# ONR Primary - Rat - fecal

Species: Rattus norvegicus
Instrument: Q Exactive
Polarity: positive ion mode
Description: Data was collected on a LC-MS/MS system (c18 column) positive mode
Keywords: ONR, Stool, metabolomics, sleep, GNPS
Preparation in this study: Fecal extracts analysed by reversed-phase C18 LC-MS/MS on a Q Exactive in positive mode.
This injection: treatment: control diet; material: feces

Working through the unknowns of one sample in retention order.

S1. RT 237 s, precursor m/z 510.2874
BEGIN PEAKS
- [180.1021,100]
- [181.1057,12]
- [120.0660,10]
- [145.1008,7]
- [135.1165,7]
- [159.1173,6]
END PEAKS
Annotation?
Candidate ion formulas, none certain: C27H44NO6S+, score 0.71. Under C27H44NO6S+: fragments: 180.1021 C10H14NO2+, 159.1173 C12H15+, 145.1008 C11H13+, 135.1165 C10H15+, 120.0660 C4H10NO3+.

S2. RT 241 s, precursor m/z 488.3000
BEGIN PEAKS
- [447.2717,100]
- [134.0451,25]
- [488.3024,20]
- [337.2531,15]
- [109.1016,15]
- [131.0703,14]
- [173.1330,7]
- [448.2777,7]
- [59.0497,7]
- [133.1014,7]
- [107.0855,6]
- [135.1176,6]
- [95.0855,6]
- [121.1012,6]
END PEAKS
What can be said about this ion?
The ion is C28H42NO6+. This scan alone may not settle the call.

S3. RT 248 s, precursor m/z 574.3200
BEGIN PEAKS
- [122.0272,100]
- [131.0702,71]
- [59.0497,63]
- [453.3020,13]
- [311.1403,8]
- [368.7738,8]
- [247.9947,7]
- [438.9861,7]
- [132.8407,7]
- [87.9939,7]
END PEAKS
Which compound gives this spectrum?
Candidate ion formulas, none certain: C32H48NO6S+, score 0.13. Low-mass fragments fit 59.0497 C3H7O+.

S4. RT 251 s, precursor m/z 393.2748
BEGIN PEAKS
- [70.0656,100] = C4H8N+
- [87.0919,39] = C4H11N2+
- [375.2650,35] = C22H35N2O3+ loss of H2O
- [357.2548,26] = C22H33N2O2+ loss of 2 H2O
- [393.2784,26] = precursor
- [93.0700,19] = C7H9+
- [121.1012,17] = C9H13+
- [88.0761,10] = C4H10NO+
- [107.0856,10] = C8H11+
- [375.2184,9]
- [109.1018,9] = C8H13+
- [145.1016,7] = C11H13+
- [81.0700,7] = C6H9+
- [159.1168,6] = C12H15+
END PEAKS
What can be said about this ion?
C22H37N2O4+; most likely C22H36N2O4 as [M+H]+. No structure assigned. This scan alone may not settle the call. Estimated probability 0.78.

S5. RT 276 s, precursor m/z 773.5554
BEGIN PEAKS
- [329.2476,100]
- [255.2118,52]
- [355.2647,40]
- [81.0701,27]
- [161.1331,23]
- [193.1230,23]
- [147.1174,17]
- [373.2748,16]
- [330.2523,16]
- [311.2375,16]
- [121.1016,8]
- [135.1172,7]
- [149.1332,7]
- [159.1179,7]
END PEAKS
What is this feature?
Low-mass fragments fit 161.1331 C12H17+, 159.1179 C12H15+, 149.1332 C11H17+, 147.1174 C11H15+, 135.1172 C10H15+, 121.1016 C9H13+, 81.0701 C6H9+.

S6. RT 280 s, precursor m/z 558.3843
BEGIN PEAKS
- [131.0705,100] = C6H11O3+
- [59.0497,78] = C3H7O+
- [103.0754,19] = C5H11O2+
- [117.0915,6] = C6H13O2+
- [117.0550,4] = C5H9O3+
END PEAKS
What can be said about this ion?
Tentative composition C26H56NO11+. The call may need more than this one scan. Estimated probability 0.59.

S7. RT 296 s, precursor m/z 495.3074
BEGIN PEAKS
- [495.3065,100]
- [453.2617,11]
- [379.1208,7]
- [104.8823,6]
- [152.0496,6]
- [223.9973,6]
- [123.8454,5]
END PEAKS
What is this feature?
The ion is C29H44NaO5+. Another ion of the same compound would help confirm this.

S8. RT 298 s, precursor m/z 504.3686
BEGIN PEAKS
- [86.0967,100] = C5H12N+
- [132.1020,83] = C6H14NO2+
- [95.0857,9] = C7H11+
- [337.2511,8]
- [159.1164,8] = C12H15+
- [109.1020,7] = C8H13+
- [121.1012,7] = C9H13+
- [107.0851,6] = C8H11+
- [290.2760,6]
- [306.0475,6]
- [92.8994,6]
- [141.8772,5]
- [139.1831,5]
- [165.8867,5]
END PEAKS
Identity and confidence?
The ion is C30H50NO5+. This scan alone may not settle the call. Estimated probability 0.94.

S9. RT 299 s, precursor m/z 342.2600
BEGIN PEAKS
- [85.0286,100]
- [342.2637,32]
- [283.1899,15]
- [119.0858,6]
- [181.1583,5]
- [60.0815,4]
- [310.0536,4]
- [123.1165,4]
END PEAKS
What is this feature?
Low-mass fragments fit 119.0858 C9H11+, 85.0286 C4H5O2+.

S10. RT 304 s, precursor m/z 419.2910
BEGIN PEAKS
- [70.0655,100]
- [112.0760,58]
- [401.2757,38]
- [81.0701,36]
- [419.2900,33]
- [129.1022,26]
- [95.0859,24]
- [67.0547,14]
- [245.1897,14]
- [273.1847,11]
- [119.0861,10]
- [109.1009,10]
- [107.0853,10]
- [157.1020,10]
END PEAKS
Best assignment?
Low-mass fragments fit 157.1020 C12H13+, 119.0861 C9H11+, 112.0760 C6H10NO+, 109.1009 C8H13+, 107.0853 C8H11+, 95.0859 C7H11+, 81.0701 C6H9+, 70.0655 C4H8N+, 67.0547 C5H7+.

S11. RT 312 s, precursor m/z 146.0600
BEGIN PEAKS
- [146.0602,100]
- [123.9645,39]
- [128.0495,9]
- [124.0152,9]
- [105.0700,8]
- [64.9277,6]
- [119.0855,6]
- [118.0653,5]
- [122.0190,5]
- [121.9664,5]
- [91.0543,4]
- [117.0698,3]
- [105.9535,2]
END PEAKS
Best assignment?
The ion is C9H8NO+.

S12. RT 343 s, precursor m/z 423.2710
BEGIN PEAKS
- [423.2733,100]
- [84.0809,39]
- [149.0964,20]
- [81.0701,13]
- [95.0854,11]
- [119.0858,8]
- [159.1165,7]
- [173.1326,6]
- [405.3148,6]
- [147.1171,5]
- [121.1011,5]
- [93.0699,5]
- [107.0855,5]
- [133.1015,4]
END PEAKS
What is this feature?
Low-mass fragments fit 173.1326 C13H17+, 159.1165 C12H15+, 147.1171 C11H15+, 133.1015 C10H13+, 121.1011 C9H13+, 119.0858 C9H11+, 107.0855 C8H11+, 95.0854 C7H11+, 93.0699 C7H9+, 84.0809 C5H10N+, 81.0701 C6H9+.

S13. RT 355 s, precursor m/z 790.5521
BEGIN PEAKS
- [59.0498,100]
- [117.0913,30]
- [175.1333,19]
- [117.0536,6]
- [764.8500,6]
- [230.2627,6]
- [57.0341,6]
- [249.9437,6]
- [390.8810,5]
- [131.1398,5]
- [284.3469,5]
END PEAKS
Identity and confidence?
Low-mass fragments fit 59.0498 C3H7O+, 57.0341 C3H5O+.

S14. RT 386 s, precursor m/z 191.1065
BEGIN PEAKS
- [191.1068,100] = precursor
- [135.0810,18] = C9H11O+ loss of C3H4O
- [105.9630,10]
- [163.1118,8] = C11H15O+ loss of CO
- [107.0853,7] = C8H11+ loss of C4H4O2
- [173.0961,7] = C12H13O+ loss of H2O
- [135.1169,5] = C10H15+ loss of C2O2
- [89.9868,5]
- [52.9389,4]
END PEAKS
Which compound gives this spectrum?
C12H15O2+; most likely C12H14O2 as [M+H]+. No structure assigned. Estimated probability 0.86.
Structure candidates for C12H14O2 [M+H]+, most likely first: 2-cyclohexa-1,5-dien-1-ylcyclohexa-1,3-diene-1,4-diol, OC1=CC(C2=CCCC=C2)=C(O)CC1 (0.17); O=CC1=CC2CCCC2C2CC12C=O (0.07); 7-hydroxy-5,8-dimethyl-3,4-dihydro-2H-naphthalen-1-one, Cc1cc(O)c(C)c2c1CCCC2=O (0.05); other (0.71)

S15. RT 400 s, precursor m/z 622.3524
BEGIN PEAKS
- [76.0219,100] = C2H6NS+
- [130.0499,94] = C5H8NO3+
- [275.0698,78]
- [172.0607,52] = C7H10NO4+
- [247.0753,39]
- [179.0486,17]
- [229.0655,15]
- [81.0703,14] = C6H9+
- [95.0858,14] = C7H11+
- [170.0273,13] = C7H8NO2S+
- [331.2448,11] = C22H35S+
- [109.1017,10] = C8H13+
- [162.0222,9] = C5H8NO3S+
- [67.9050,8]
END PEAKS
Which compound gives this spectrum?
C32H52N3O7S+; most likely C32H51N3O7S as [M+H]+. No structure assigned. Estimated probability 0.76.
Structure candidates for C32H51N3O7S [M+H]+, most likely first: CC(=O)NC(CCC(=O)NC(CS)C(=O)NCC(=O)OCC=C(C)CCC=C(C)CCC=C(C)CCC=C(C)C)C(=O)O (in silico) (0.08); CC(=O)NC(CCC(=O)NC(CSCC=C(C)CCC=C(C)CCC=C(C)CCC=C(C)C)C(=O)NCC(=O)O)C(=O)O (in silico) (0.03); other (0.89)

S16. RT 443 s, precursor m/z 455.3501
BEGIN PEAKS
- [455.3531,100] = precursor
- [165.0913,20] = C10H13O2+
- [393.4653,6]
- [123.1170,5] = C9H15+
- [95.0856,5] = C7H11+
- [252.0578,5]
END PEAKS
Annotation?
Tentative composition C30H47O3+. Estimated probability 0.50.
Structure candidates for C30H46O3 [M+H]+, most likely first: CCC(=CCCC(C)=CCCC(C)=CCCC1(C)CCc2c(C)c(O)c(C)c(C)c2O1)CO (0.35); other (0.65)

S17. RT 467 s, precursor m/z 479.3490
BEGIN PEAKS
- [479.3517,100] = precursor
- [191.1051,13] = C10H16NaO2+
- [90.9776,3]
- [101.9403,3]
END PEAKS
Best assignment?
Tentative composition C30H48NaO3+. This scan alone may not settle the call. Estimated probability 0.69.
Structure candidates for C30H48O3 [M+Na]+, most likely first: Ursolic acid, CC1CCC2(C(=O)O)CCC3(C)C(=CCC4C5(C)CCC(O)C(C)(C)C5CCC43C)C2C1C (0.10); other (0.90)
